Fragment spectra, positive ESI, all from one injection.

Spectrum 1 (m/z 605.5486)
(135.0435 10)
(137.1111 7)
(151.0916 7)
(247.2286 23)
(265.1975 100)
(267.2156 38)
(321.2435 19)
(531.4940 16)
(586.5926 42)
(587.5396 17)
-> Precursor loses H2O to 587.5396. The ion is C39H73O4+. A better scan would help confirm this. Retention time: 1332 s.

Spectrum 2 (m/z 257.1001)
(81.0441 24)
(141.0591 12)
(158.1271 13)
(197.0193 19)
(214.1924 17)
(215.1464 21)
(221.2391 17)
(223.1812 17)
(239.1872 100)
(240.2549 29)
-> Small ions: 81.0441 C4H5N2+. Retention time: 166 s.

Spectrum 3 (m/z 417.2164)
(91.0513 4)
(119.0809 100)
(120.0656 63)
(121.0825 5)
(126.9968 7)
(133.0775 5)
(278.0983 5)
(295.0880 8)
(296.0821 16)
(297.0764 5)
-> Small ions: 120.0656 C4H10NO3+, 119.0809 C4H11N2O2+. Retention time: 255 s.

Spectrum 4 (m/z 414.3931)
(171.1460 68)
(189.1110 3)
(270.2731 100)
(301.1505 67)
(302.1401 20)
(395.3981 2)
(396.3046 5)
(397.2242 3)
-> Tentative composition C25H52NO3+. Retention time: 864 s.

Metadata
Organism or sample type: Homo sapiens
Method: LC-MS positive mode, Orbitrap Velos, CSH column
Extract: modified Folch chloroform/methanol
Material: plasma
Project: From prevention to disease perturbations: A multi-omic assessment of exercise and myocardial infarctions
